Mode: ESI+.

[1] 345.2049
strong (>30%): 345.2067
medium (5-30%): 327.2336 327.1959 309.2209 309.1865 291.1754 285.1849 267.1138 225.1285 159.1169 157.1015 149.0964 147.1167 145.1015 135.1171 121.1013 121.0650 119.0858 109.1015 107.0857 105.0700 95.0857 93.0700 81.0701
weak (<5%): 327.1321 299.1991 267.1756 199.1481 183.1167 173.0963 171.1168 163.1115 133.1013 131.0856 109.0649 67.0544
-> Best ion formula, uncertain: C21H29O4+. Estimated probability 0.81. Retention time: 723 s.
Assigned peaks: m/z 67.0544 C5H7+ | m/z 81.0701 C6H9+ | m/z 93.0700 C7H9+ | m/z 95.0857 C7H11+ | m/z 105.0700 C8H9+ | m/z 107.0857 C8H11+ | m/z 109.0649 C7H9O+ | m/z 109.1015 C8H13+ | m/z 119.0858 C9H11+ | m/z 121.0650 C8H9O+ | m/z 121.1013 C9H13+ | m/z 131.0856 C10H11+ | m/z 133.1013 C10H13+ | m/z 135.1171 C10H15+ | m/z 145.1015 C11H13+ | m/z 147.1167 C11H15+ | m/z 149.0964 C10H13O+ | m/z 157.1015 C12H13+ | m/z 159.1169 C12H15+ | m/z 163.1115 C11H15O+ | m/z 171.1168 C13H15+ | m/z 173.0963 C12H13O+ | m/z 183.1167 C14H15+ | m/z 199.1481 C15H19+ | m/z 285.1849 C19H25O2+ loss of C2H4O2 | m/z 291.1754 C21H23O+ loss of 3 H2O | m/z 327.1959 C21H27O3+ loss of H2O | m/z 345.2067 C21H29O4+ precursor

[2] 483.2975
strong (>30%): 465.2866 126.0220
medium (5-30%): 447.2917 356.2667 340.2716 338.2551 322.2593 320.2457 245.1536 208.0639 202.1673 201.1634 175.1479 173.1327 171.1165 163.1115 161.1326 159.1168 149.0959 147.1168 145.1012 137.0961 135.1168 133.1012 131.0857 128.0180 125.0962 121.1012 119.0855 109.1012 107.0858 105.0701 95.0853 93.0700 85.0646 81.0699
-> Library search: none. No formula scored well. Precursor loses H2O to 465.2866. Small ions: 173.1327 C13H17+, 171.1165 C13H15+, 163.1115 C11H15O+, 161.1326 C12H17+, 159.1168 C12H15+, 149.0959 C10H13O+, 147.1168 C11H15+, 145.1012 C11H13+, 137.0961 C9H13O+, 135.1168 C10H15+, 133.1012 C10H13+, 131.0857 C10H11+, 125.0962 C8H13O+, 121.1012 C9H13+, 119.0855 C9H11+, 109.1012 C8H13+, 107.0858 C8H11+, 105.0701 C8H9+, 95.0853 C7H11+, 93.0700 C7H9+, 85.0646 C5H9O+, 81.0699 C6H9+. Retention time: 721 s.

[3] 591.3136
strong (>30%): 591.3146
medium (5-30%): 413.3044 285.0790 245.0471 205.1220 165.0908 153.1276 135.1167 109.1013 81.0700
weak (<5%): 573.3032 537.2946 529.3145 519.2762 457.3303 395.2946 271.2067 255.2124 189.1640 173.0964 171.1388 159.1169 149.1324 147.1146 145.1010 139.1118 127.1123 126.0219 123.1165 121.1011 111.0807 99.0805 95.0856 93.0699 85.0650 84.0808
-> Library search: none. No formula scored well. Precursor loses H2O to 573.3032. Small ions: 159.1169 C12H15+, 153.1276 C10H17O+, 149.1324 C11H17+, 145.1010 C11H13+, 139.1118 C9H15O+, 135.1167 C10H15+, 127.1123 C8H15O+, 123.1165 C9H15+, 121.1011 C9H13+, 111.0807 C7H11O+, 109.1013 C8H13+, 99.0805 C6H11O+, 95.0856 C7H11+, 93.0699 C7H9+, 85.0650 C5H9O+, 84.0808 C5H10N+, 81.0700 C6H9+. Retention time: 719 s.

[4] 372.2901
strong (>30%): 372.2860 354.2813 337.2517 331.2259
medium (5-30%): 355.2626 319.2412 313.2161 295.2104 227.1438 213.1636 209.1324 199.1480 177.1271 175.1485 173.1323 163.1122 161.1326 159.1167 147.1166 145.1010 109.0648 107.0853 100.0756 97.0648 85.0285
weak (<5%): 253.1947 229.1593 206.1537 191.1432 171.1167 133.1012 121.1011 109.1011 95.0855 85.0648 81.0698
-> Ion C24H38NO2+, likely [M+H-2H2O]+ of C24H41NO4; structure open. Retention time: 716 s.

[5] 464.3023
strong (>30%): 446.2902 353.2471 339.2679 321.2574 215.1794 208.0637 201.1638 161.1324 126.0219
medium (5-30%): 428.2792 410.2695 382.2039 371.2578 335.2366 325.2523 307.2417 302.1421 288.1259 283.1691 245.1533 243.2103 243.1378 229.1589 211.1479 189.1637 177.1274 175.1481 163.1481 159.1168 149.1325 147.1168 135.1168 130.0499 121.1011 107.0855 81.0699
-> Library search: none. No formula scored well. Small ions: 163.1481 C12H19+, 161.1324 C12H17+, 159.1168 C12H15+, 149.1325 C11H17+, 147.1168 C11H15+, 135.1168 C10H15+, 130.0499 C5H8NO3+, 121.1011 C9H13+, 107.0855 C8H11+, 81.0699 C6H9+. Retention time: 715 s.

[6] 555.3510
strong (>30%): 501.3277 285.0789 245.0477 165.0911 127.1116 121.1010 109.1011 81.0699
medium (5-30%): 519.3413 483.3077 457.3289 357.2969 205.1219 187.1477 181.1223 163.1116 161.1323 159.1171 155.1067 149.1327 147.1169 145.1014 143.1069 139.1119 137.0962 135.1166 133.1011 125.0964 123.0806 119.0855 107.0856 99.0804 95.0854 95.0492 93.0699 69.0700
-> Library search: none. No formula scored well. Small ions: 165.0911 C10H13O2+, 163.1116 C11H15O+, 161.1323 C12H17+, 159.1171 C12H15+, 155.1067 C9H15O2+, 149.1327 C11H17+, 147.1169 C11H15+, 145.1014 C11H13+, 143.1069 C8H15O2+, 139.1119 C9H15O+, 137.0962 C9H13O+, 135.1166 C10H15+, 133.1011 C10H13+, 127.1116 C8H15O+, 125.0964 C8H13O+, 123.0806 C8H11O+, 121.1010 C9H13+, 119.0855 C9H11+, 109.1011 C8H13+, 107.0856 C8H11+, 99.0804 C6H11O+, 95.0854 C7H11+, 95.0492 C6H7O+, 93.0699 C7H9+, 81.0699 C6H9+, 69.0700 C5H9+. Retention time: 722 s.

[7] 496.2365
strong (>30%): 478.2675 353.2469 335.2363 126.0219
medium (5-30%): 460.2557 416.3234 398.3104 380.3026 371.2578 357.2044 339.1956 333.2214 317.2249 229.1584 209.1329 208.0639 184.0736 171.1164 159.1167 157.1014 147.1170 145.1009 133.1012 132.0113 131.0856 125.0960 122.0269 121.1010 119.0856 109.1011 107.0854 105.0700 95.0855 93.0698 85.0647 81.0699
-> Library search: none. No formula scored well. Small ions: 171.1164 C13H15+, 159.1167 C12H15+, 157.1014 C12H13+, 147.1170 C11H15+, 145.1009 C11H13+, 133.1012 C10H13+, 131.0856 C10H11+, 125.0960 C8H13O+, 121.1010 C9H13+, 119.0856 C9H11+, 109.1011 C8H13+, 107.0854 C8H11+, 105.0700 C8H9+, 95.0855 C7H11+, 93.0698 C7H9+, 85.0647 C5H9O+, 81.0699 C6H9+. Retention time: 721 s.

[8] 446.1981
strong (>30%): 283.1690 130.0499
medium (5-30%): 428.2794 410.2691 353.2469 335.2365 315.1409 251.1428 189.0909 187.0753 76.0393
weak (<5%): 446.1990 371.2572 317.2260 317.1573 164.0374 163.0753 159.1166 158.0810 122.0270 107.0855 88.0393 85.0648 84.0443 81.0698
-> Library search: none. No formula scored well. Small ions: 130.0499 C5H8NO3+, 76.0393 C2H6NO2+. Retention time: 715 s.

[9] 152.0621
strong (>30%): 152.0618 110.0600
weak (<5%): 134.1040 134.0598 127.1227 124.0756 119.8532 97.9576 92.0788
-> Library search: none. No formula scored well. Retention time: 715 s.

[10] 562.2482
strong (>30%): 464.2829 126.0219
medium (5-30%): 339.2678 321.2579 215.1788 213.1630 208.0636 201.1638 175.1481 161.1323 149.1324 147.1168 135.1169 85.0648
weak (<5%): 544.2756 464.3479 419.2242 382.2042 302.1418 298.2232 297.2207 288.1267 276.1264 229.1582 225.1628 199.1481 189.1635 185.1323 163.1481 159.1170 133.1013 109.1014 108.0112 107.0857 95.0853 81.0700
-> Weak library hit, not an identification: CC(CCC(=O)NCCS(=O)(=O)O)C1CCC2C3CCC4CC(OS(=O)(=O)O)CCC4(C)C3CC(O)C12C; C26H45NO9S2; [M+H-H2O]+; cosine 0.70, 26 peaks. Formula candidates: C26H44NO8S2+ (97% of fragment height). Small ions: 161.1323 C12H17+, 149.1324 C11H17+, 147.1168 C11H15+, 135.1169 C10H15+, 85.0648 C5H9O+. Retention time: 721 s.

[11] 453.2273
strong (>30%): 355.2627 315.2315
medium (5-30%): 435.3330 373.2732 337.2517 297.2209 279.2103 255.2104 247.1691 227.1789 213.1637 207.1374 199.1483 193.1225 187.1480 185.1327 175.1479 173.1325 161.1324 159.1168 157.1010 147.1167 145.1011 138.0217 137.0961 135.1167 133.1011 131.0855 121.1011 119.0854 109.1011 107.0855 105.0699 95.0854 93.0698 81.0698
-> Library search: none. No formula scored well. Small ions: 173.1325 C13H17+, 161.1324 C12H17+, 159.1168 C12H15+, 157.1010 C12H13+, 147.1167 C11H15+, 145.1011 C11H13+, 137.0961 C9H13O+, 135.1167 C10H15+, 133.1011 C10H13+, 131.0855 C10H11+, 121.1011 C9H13+, 119.0854 C9H11+, 109.1011 C8H13+, 107.0855 C8H11+, 105.0699 C8H9+, 95.0854 C7H11+, 93.0698 C7H9+, 81.0698 C6H9+. Retention time: 722 s.

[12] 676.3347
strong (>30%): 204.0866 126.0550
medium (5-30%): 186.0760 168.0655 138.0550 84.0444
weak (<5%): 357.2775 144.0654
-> Best ion formula, uncertain: C32H54NO12S+. Class: Steroids and steroid derivatives. Estimated probability 0.73. Retention time: 718 s.
Assigned peaks: m/z 84.0444 C4H6NO+ | m/z 126.0550 C6H8NO2+ | m/z 138.0550 C7H8NO2+ | m/z 144.0654 C6H10NO3+ | m/z 168.0655 C8H10NO3+ | m/z 186.0760 C8H12NO4+ | m/z 204.0866 C8H14NO5+

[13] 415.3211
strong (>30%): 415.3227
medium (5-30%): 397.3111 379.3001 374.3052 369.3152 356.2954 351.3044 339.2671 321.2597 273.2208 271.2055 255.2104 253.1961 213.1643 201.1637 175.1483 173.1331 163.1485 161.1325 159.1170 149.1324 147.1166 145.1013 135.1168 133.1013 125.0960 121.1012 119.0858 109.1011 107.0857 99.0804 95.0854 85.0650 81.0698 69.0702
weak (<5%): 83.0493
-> Best ion formula, uncertain: C27H43O3+. Class: Steroids and steroid derivatives. A better scan would help confirm this. Estimated probability 0.88. Retention time: 722 s.
Assigned peaks: m/z 69.0702 C5H9+ | m/z 81.0698 C6H9+ | m/z 83.0493 C5H7O+ | m/z 85.0650 C5H9O+ | m/z 95.0854 C7H11+ | m/z 99.0804 C6H11O+ | m/z 107.0857 C8H11+ | m/z 109.1011 C8H13+ | m/z 119.0858 C9H11+ | m/z 121.1012 C9H13+ | m/z 125.0960 C8H13O+ | m/z 133.1013 C10H13+ | m/z 135.1168 C10H15+ | m/z 145.1013 C11H13+ | m/z 147.1166 C11H15+ | m/z 149.1324 C11H17+ | m/z 159.1170 C12H15+ | m/z 161.1325 C12H17+ | m/z 163.1485 C12H19+ | m/z 173.1331 C13H17+ | m/z 175.1483 C13H19+ | m/z 201.1637 C15H21+ | m/z 213.1643 C16H21+ | m/z 255.2104 C19H27+ | m/z 271.2055 C19H27O+ | m/z 273.2208 C19H29O+ | m/z 339.2671 C24H35O+ loss of C3H8O2 | m/z 351.3044 C26H39+ loss of CH2O2 + H2O | m/z 369.3152 C26H41O+ loss of CH2O2 | m/z 379.3001 C27H39O+ loss of 2 H2O | m/z 397.3111 C27H41O2+ loss of H2O | m/z 415.3227 C27H43O3+ precursor

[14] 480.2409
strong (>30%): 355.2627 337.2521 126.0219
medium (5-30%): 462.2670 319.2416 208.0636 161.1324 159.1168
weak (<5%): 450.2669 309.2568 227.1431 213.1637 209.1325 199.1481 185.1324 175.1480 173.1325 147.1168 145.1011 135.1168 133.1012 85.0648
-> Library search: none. Formula candidates: C25H38NO6S+ (89% of fragment height). Under C25H38NO6S+: peaks explained: 355.2627 C24H35O2+, 337.2521 C24H33O+, 319.2416 C24H31+, 208.0636 C7H14NO4S+, 199.1481 C15H19+, 161.1324 C12H17+, 159.1168 C12H15+, 147.1168 C11H15+, 126.0219 C2H8NO3S+. Retention time: 716 s.

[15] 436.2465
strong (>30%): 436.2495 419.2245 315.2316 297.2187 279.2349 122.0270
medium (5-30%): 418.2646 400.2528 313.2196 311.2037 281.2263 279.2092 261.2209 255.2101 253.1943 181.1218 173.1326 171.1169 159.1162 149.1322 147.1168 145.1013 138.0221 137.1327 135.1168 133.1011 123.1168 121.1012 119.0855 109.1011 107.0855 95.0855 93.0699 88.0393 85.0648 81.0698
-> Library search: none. No formula scored well. Small ions: 173.1326 C13H17+, 171.1169 C13H15+, 149.1322 C11H17+, 147.1168 C11H15+, 145.1013 C11H13+, 137.1327 C10H17+, 135.1168 C10H15+, 133.1011 C10H13+, 123.1168 C9H15+, 121.1012 C9H13+, 119.0855 C9H11+, 109.1011 C8H13+, 107.0855 C8H11+, 95.0855 C7H11+, 93.0699 C7H9+, 88.0393 C3H6NO2+, 85.0648 C5H9O+, 81.0698 C6H9+. Retention time: 721 s.

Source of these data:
Organism: Homo sapiens
Preparation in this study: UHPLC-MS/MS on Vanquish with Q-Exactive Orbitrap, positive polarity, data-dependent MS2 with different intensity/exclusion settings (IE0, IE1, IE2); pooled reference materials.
Run details: material: meconium; method: LC-MS/MS positive, data-dependent MS2 setting IE1
Title: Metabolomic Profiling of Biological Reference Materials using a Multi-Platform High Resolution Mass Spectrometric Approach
Tags: Metabolomics, Biofluid
Repository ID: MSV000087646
